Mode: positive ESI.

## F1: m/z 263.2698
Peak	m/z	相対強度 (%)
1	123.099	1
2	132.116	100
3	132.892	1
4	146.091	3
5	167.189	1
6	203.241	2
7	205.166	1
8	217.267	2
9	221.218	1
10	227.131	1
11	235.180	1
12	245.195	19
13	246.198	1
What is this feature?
Best ion formula, uncertain: C14H35N2O2+. A better scan would help confirm this. Much of the strong signal is not assigned to this ion. tR 863 s.

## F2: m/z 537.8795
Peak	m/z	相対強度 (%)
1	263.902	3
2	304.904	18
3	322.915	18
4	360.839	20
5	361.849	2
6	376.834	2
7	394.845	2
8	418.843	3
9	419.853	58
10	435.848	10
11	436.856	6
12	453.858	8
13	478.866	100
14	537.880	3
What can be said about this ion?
Likely inorganic or metal-containing ion. (p = 0.80). tR 864 s.

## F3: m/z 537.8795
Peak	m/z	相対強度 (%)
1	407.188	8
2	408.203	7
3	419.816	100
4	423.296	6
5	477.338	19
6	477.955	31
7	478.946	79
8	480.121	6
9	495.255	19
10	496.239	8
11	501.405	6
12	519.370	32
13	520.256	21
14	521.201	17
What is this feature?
Likely inorganic or metal-containing ion. A better scan would help confirm this. (p = 0.78). tR 865 s.

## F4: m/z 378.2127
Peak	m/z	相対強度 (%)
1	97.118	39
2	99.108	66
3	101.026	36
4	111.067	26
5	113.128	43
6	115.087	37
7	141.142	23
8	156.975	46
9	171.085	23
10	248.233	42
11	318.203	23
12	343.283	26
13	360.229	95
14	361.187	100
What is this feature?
Losses from the precursor: NH3 to 361.187. Fragments with one fitting formula: 111.067 C4H7N4+. No confident formula. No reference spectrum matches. tR 868 s.

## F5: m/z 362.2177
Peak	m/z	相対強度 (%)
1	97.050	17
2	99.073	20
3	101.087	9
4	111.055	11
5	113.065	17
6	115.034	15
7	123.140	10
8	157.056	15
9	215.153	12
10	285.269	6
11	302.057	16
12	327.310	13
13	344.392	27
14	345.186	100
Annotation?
Composition C17H32NO7+; not identified further. A better scan would help confirm this. tR 869 s.

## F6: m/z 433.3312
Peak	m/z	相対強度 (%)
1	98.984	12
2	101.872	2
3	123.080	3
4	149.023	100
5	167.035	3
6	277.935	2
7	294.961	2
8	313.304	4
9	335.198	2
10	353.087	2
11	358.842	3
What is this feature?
Best ion formula, uncertain: C27H45O4+. (p = 0.58). tR 869 s.
Chance of each structure for C27H44O4 [M+H]+: 2-O-decyl 1-O-nonyl benzene-1,2-dicarboxylate, CCCCCCCCCCOC(=O)c1ccccc1C(=O)OCCCCCCCCC (16%); other (84%)

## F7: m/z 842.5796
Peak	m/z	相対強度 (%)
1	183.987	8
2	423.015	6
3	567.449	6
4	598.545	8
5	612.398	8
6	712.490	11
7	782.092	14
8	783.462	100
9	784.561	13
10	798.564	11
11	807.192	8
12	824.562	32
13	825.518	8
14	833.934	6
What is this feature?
Best ion formula, uncertain: C50H76N5O6+. This ion alone may not settle the call. tR 872 s.

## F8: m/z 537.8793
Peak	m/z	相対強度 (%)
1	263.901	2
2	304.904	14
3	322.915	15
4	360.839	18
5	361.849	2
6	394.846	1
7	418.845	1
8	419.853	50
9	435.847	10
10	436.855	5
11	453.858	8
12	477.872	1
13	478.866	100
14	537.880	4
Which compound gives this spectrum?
Likely inorganic or metal-containing ion. (p = 0.80). tR 872 s.

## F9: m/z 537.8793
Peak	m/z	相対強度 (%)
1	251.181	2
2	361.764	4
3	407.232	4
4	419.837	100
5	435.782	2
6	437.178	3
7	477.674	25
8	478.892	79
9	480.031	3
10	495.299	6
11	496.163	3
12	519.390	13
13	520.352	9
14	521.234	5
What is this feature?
Likely inorganic or metal-containing ion. (p = 0.80). tR 872 s.

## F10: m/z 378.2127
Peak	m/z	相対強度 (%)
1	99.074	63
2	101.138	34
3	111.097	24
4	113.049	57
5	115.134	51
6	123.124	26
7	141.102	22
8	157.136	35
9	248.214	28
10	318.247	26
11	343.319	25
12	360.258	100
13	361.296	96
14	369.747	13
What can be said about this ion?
Fragments with one fitting formula: 141.102 C7H13N2O+. No confident formula. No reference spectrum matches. tR 878 s.

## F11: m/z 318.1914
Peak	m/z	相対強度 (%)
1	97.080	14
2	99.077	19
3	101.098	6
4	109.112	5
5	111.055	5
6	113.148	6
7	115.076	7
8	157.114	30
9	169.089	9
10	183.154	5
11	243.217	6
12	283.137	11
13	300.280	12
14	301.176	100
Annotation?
Composition C15H28NO6+; not identified further. A better scan would help confirm this. Much of the strong signal is not assigned to this ion. tR 880 s.

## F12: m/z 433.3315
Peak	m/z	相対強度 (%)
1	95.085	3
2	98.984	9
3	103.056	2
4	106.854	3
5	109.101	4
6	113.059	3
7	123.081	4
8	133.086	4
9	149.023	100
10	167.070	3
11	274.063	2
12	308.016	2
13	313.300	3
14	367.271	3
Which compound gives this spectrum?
Best ion formula, uncertain: C27H45O4+. (p = 0.87). tR 883 s.

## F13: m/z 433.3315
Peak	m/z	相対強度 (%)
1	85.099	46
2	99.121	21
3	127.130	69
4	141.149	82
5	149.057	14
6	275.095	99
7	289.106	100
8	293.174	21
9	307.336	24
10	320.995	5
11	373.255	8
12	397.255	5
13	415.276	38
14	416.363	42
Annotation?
Best ion formula, uncertain: C27H45O4+. A better scan would help confirm this. Much of the strong signal is not assigned to this ion. tR 883 s.

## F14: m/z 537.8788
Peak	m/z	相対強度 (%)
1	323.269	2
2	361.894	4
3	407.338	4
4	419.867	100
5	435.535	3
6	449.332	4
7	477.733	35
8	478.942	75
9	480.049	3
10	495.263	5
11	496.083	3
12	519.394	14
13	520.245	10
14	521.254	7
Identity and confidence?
Likely inorganic or metal-containing ion. A better scan would help confirm this. (p = 0.78). tR 885 s.

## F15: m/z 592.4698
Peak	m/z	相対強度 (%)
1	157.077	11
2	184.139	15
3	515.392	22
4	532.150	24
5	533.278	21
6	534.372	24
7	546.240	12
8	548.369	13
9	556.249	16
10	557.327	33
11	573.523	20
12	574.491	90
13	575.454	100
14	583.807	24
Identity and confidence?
Composition C32H67NO6P+; not identified further. A better scan would help confirm this. tR 886 s.

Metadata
Source: Homo sapiens
Instrument: LTQ Velos ETD
Clinical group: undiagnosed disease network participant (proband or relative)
Material: blood plasma
Method: LC-MS/MS lipidomics positive mode
Data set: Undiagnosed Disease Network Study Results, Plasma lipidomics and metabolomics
